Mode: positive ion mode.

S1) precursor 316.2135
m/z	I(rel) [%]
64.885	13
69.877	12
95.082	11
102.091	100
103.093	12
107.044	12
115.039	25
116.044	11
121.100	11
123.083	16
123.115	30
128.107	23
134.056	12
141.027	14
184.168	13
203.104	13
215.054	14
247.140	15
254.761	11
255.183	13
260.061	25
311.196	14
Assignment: Ion formula probably C16H30NO5+. This scan alone may not settle the call. Estimated probability 0.79. Elutes at 179 s.
Chance of each structure: COC(=O)CCC(=O)OCCN1C(C)(C)CC(O)CC1(C)C as [M+H]+ (0.10) | CCC=CC[N+](C)(CCOC)CCOC(=O)CCC(=O)OC as [M]+ (0.05) | COC(=O)CCC(=O)OCCN1C(C)(C)CCC(O)C1(C)C as [M+H]+ (0.03) | not listed (0.82)
Peak formulas, by exact mass: 184.168 C11H22NO+ | 128.107 C7H14NO+ | 123.115 C9H15+ | 121.100 C9H13+ | 115.039 C5H7O3+ | 102.091 C5H12NO+

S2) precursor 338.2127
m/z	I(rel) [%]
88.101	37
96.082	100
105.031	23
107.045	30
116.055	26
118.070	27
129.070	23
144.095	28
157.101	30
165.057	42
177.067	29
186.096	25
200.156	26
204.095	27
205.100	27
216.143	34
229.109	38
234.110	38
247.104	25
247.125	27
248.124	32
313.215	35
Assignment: Tentatively lobeline, CN1C(CC(=O)c2ccccc2)CCCC1CC(O)c1ccccc1 (C22H27NO2, [M+H]+). Some main peaks are unassigned, so the spectrum may be mixed. Elutes at 181 s.

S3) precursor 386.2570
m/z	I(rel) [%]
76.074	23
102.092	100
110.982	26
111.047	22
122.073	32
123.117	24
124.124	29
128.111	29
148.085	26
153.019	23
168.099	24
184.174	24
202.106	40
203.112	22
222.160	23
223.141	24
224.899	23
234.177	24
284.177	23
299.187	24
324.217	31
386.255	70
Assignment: Tentatively buspirone, O=C1CC2(CCCC2)CC(=O)N1CCCCN1CCN(c2ncccn2)CC1 (C21H31N5O2, [M+H]+). Class: Diazinanes. This scan alone may not settle the call. Estimated probability 0.56. Elutes at 177 s.
Chance of each structure for C21H31N5O2 [M+H]+: buspirone, O=C1CC2(CCCC2)CC(=O)N1CCCCN1CCN(c2ncccn2)CC1 (0.56) | not listed (0.44)
Peak formulas, by exact mass: 386.255 C21H32N5O2+ (precursor) | 324.217 C19H26N5+ | 299.187 C17H23N4O+ | 284.177 C17H22N3O+ | 222.160 C12H20N3O+ | 202.106 C10H12N5+ | 148.085 C8H10N3+ | 123.117 C9H15+ | 102.092 C5H12NO+

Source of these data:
Mass spectrometer: maXis
This injection: run type: standard; extract: methanol; dose: 10 µM
Project: NIH Pharmacologically Active Library
Repository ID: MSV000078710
